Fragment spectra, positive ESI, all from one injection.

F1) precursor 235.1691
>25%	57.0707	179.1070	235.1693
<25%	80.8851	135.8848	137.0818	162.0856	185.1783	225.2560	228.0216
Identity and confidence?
Peaks explained: 179.1070 C11H15O2+, 57.0707 C4H9+. [M+H]+ of C15H22O2; best candidate, uncertain: 3,5-Ditert-butyl-4-hydroxybenzaldehyde, CC(C)(C)c1cc(C=O)cc(C(C)(C)C)c1O. RT 0.1 min.
Ranked candidates for C15H22O2 [M+H]+: 3,5-Ditert-butyl-4-hydroxybenzaldehyde, CC(C)(C)c1cc(C=O)cc(C(C)(C)C)c1O 0.53; 3,5-Di-tert-butylsalicylaldehyde, CC(C)(C)c1cc(C=O)c(O)c(C(C)(C)C)c1 0.06; other 0.41

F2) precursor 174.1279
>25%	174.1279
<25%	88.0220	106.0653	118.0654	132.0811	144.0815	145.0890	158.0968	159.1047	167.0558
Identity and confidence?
Main product ions: 158.0968 C11H12N+, 144.0815 C10H10N+, 132.0811 C9H10N+, 118.0654 C8H8N+. [M+H]+ of C12H15N; best candidate, uncertain: 2,2,4-Trimethyl-1,2-dihydroquinoline, CC1=CC(C)(C)Nc2ccccc21. RT 0.1 min.
Ranked candidates for C12H15N [M+H]+: 2,2,4-Trimethyl-1,2-dihydroquinoline, CC1=CC(C)(C)Nc2ccccc21 0.67; other 0.33

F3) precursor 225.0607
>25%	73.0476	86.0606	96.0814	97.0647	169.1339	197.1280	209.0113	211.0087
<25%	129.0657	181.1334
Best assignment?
Low-mass fragments fit 129.0657 C5H9N2O2+, 86.0606 C4H8NO+. RT 0.1 min.

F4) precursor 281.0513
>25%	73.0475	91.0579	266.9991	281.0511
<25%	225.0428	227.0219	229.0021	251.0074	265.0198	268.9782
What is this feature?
Reads as siloxane background ion. RT 0.1 min.

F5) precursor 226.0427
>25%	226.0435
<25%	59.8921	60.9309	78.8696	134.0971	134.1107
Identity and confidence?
Reads as inorganic or metal-containing ion. RT 0.3 min.

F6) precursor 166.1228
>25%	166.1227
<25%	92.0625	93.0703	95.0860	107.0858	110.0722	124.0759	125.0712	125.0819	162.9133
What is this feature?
Assigned ions: 124.0759 C7H10NO+, 107.0858 C8H11+, 95.0860 C7H11+, 93.0703 C7H9+. Ion formula C10H16NO+; adduct and structure open. RT 0.3 min.

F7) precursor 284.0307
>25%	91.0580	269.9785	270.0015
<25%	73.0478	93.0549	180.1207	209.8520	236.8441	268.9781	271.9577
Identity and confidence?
Reads as inorganic or metal-containing ion. A better scan would help confirm this. RT 0.3 min.

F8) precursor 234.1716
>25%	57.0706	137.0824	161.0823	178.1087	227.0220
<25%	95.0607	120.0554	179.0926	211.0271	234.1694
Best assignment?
Fragments: 178.1087 C8H12N5+, 161.0823 C8H9N4+, 137.0824 C6H9N4+, 120.0554 C6H6N3+, 95.0607 C5H7N2+, 57.0706 C4H9+. Ion C12H20N5+, likely [M+H]+ of C12H19N5; structure open. RT 0.3 min.

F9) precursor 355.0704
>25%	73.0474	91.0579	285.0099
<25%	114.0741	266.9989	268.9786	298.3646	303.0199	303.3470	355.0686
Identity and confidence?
Reads as siloxane background ion. RT 0.5 min.

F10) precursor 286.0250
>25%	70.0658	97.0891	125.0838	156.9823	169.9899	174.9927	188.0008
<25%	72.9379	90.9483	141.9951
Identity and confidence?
Likely iron adduct ion: FeC9H14N2O5+. RT 0.5 min.

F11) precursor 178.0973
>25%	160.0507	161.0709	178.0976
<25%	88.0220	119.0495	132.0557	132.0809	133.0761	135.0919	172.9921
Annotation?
Ion formula probably C9H12N3O+. RT 0.5 min.

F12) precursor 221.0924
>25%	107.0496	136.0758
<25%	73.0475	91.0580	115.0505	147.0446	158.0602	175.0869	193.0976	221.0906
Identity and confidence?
[M+H]+ of C11H12N2O3; probably O=C1CNC(=O)C(Cc2ccc(O)cc2)N1 or a near isomer. RT 0.6 min.
Ranked candidates for C11H12N2O3 [M+H]+: O=C1CNC(=O)C(Cc2ccc(O)cc2)N1 0.71; 5-[(4-hydroxyphenyl)methyl]-1,3-diazinane-2,4-dione, O=C1NCC(Cc2ccc(O)cc2)C(=O)N1 0.03; other 0.26

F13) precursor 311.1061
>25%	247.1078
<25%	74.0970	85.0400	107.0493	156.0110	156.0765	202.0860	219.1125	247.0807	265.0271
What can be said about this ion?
Formula candidates: C14H19N2O4S+ (score 0.13, explains 45%). Low-mass fragments fit 107.0493 C7H7O+, 85.0400 C3H5N2O+, 74.0970 C4H12N+. RT 0.6 min.

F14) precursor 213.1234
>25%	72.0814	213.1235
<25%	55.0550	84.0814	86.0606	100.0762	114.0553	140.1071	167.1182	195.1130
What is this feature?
Peaks explained: 140.1071 C8H14NO+, 114.0553 C5H8NO2+, 86.0606 C4H8NO+, 72.0814 C4H10N+. Ion C10H17N2O3+, likely [M+H]+ of C10H16N2O3; structure open. RT 0.6 min.
Ranked candidates for C10H16N2O3 [M+H]+: CC(C)C1NC(=O)C2C(O)CCN2C1=O 0.18; staphyloamide B, CC(C)C1NC(=O)C2(O)CCCN2C1=O 0.11; CC(C)C1NC(=O)C2CC(O)CN2C1=O 0.10; other 0.61

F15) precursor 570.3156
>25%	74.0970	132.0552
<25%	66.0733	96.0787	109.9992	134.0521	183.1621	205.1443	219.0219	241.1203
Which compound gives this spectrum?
Formula candidates: C27H50NNaO8P+ (score 0.08, explains 70%). Low-mass fragments fit 74.0970 C4H12N+. RT 0.6 min.

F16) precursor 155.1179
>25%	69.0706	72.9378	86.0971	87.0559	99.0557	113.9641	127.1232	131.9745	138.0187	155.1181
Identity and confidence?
Assigned ions: 127.1232 C7H15N2+, 99.0557 C4H7N2O+, 87.0559 C3H7N2O+, 86.0971 C5H12N+, 69.0706 C5H9+. Ion C8H15N2O+, likely [M+H]+ of C8H14N2O; structure open. RT 0.7 min.

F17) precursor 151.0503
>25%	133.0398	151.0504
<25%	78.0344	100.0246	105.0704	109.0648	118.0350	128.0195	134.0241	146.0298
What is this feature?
Fragments: 134.0241 C7H4NO2+, 133.0398 C7H5N2O+, 78.0344 C5H4N+. Ion C7H7N2O2+, likely [M+H]+ of C7H6N2O2; structure open. RT 0.7 min.

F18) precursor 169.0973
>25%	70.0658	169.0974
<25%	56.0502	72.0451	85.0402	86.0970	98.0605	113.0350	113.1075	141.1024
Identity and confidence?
Fragment formulas: 141.1024 C7H13N2O+, 113.0350 C4H5N2O2+, 98.0605 C5H8NO+, 85.0402 C3H5N2O+, 70.0658 C4H8N+, 56.0502 C3H6N+. Ion C8H13N2O2+, likely [M+H]+ of C8H12N2O2; structure open. RT 0.7 min.
Ranked candidates for C8H12N2O2 [M+H]+: Cyclo(-Ala-Pro), CC1N=C(O)C2CCCN2C1=O 0.19; other 0.81

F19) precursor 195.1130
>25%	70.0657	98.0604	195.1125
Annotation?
Fragment formulas: 98.0604 C5H8NO+, 70.0657 C4H8N+. [M+H]+ of C10H14N2O2; a weak lead is O=C1C2CCCN2C(=O)C2CCCN12 or something close to it. RT 0.8 min.
Ranked candidates for C10H14N2O2 [M+H]+: O=C1C2CCCN2C(=O)C2CCCN12 0.68; other 0.32

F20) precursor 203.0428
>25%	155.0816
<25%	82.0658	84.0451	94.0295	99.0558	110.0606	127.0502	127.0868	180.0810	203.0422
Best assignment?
Ion formula C8H8N2NaO3+; adduct and structure open. Another ion of the same compound would help confirm this. Much of the strong signal is not assigned to this ion. RT 0.8 min.

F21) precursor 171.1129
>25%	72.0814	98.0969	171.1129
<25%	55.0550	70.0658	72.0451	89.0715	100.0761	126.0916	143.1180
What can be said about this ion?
Main product ions: 143.1180 C7H15N2O+, 126.0916 C7H12NO+, 98.0969 C6H12N+, 72.0814 C4H10N+. Ion C8H15N2O2+, likely [M+H]+ of C8H14N2O2; structure open. Class: Carboxylic acids and derivatives. RT 0.8 min.
Ranked candidates for C8H14N2O2 [M+H]+: 2-methyl-5-propan-2-yl-2,5-dihydropyrazine-3,6-diol, CC1N=C(O)C(C(C)C)N=C1O 0.42; 3-methyl-6-propylpiperazine-2,5-dione, CCCC1NC(=O)C(C)NC1=O 0.07; 2-(2-hydroxyethyl)-4-propyl-1,4-dihydroimidazol-5-one, CCCC1N=C(CCO)NC1=O 0.03; other 0.48

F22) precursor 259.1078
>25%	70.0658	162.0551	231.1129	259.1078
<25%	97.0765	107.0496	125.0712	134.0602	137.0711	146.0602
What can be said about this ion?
Ion C14H15N2O3+, likely [M+H]+ of C14H14N2O3; structure open. RT 0.8 min.
Ranked candidates for C14H14N2O3 [M+H]+: O=C1NC(=Cc2ccc(O)cc2)C(=O)N2CCCC12 (in silico) 0.13; O=C1C(=Cc2ccccc2)NC(=O)C2(O)CCCN12 0.03; other 0.84

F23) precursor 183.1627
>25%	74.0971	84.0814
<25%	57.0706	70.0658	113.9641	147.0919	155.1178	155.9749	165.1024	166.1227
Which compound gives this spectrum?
Low-mass fragments fit 84.0814 C5H10N+. RT 0.8 min.

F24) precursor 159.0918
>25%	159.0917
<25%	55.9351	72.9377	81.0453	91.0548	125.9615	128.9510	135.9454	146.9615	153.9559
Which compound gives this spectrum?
Ion formula probably C10H11N2+. RT 0.9 min.

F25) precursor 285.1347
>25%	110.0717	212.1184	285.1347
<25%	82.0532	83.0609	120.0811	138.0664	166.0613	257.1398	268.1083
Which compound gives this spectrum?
Fragments: 212.1184 C13H14N3+, 166.0613 C7H8N3O2+, 120.0811 C8H10N+, 110.0717 C5H8N3+. [M+H]+ of C15H16N4O2; probably CYCLO(-HIS-PHE), O=C1NC(Cc2cnc[nH]2)C(=O)NC1Cc1ccccc1 or a near isomer. Class: Carboxylic acids and derivatives. RT 0.9 min.
Ranked candidates: CYCLO(-HIS-PHE), O=C1NC(Cc2cnc[nH]2)C(=O)NC1Cc1ccccc1 as [M+H]+ 0.71; Phe-his, NC(Cc1ccccc1)C(=O)NC(Cc1cnc[nH]1)C(=O)O as [M+H-H2O]+ 0.09; other 0.20

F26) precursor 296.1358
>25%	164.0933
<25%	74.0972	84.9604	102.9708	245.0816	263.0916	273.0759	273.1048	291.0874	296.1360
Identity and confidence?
Fragment formulas: 164.0933 C7H10N5+, 74.0972 C4H12N+. [M+H]+ of C12H17N5O4; a weak lead is n6-ethyladenosine, CCNc1ncnc2c1ncn2C1OC(CO)C(O)C1O or something close to it. RT 0.9 min.
Ranked candidates for C12H17N5O4 [M+H]+: N6,N6-Dimethyladenosine, CN(C)c1ncnc2c1ncn2C1OC(CO)C(O)C1O 0.22; n6-ethyladenosine, CCNc1ncnc2c1ncn2C1OC(CO)C(O)C1O 0.04; other 0.74

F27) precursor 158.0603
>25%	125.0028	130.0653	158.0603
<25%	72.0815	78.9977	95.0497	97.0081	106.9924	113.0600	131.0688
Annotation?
[M+H-H2O]+ of C10H9NO2; best candidate, uncertain: Indole-3-acetic acid, O=C(O)Cc1c[nH]c2ccccc12. RT 0.9 min.
Ranked candidates for C10H9NO2 [M+H-H2O]+: Indole-3-acetic acid, O=C(O)Cc1c[nH]c2ccccc12 0.51; other 0.49

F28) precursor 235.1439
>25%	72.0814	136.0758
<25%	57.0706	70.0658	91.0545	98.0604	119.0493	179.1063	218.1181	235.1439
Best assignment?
Main product ions: 136.0758 C8H10NO+, 72.0814 C4H10N+. [M+H]+ of C13H18N2O2; best candidate, uncertain: 2-amino-3-(4-hydroxyphenyl)-1-pyrrolidin-1-ylpropan-1-one, NC(Cc1ccc(O)cc1)C(=O)N1CCCC1. Class: Carboxylic acids and derivatives. RT 0.9 min.
Ranked candidates for C13H18N2O2 [M+H]+: 2-amino-3-(4-hydroxyphenyl)-1-pyrrolidin-1-ylpropan-1-one, NC(Cc1ccc(O)cc1)C(=O)N1CCCC1 0.50; other 0.50

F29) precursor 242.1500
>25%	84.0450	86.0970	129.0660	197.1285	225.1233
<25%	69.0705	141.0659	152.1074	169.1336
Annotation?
Assigned ions: 197.1285 C10H17N2O2+, 129.0660 C5H9N2O2+, 86.0970 C5H12N+, 84.0450 C4H6NO+. [M+H]+ of C11H19N3O3; a weak lead is CC(C)CC1NC(=O)C(CCC(N)=O)NC1=O or something close to it. Class: Carboxylic acids and derivatives. RT 0.9 min.
Ranked candidates for C11H19N3O3 [M+H]+: CC(C)CC1NC(=O)C(CCC(N)=O)NC1=O 0.64; 3-(5-butan-2-yl-3,6-dioxopiperazin-2-yl)propanamide, CCC(C)C1NC(=O)C(CCC(N)=O)NC1=O (in silico) 0.03; other 0.33

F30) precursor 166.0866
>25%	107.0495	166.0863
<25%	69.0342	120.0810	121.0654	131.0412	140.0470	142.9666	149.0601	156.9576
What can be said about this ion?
Fragment formulas: 121.0654 C8H9O+, 120.0810 C8H10N+, 107.0495 C7H7O+. Ion C9H12NO2+, likely [M+H]+ of C9H11NO2; structure open. RT 1.0 min.

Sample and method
Species: Bacillus subtilis
Treatment: sulfadimethoxine
Title: ChemProp2-Xenobiotic Metabolism
Keywords: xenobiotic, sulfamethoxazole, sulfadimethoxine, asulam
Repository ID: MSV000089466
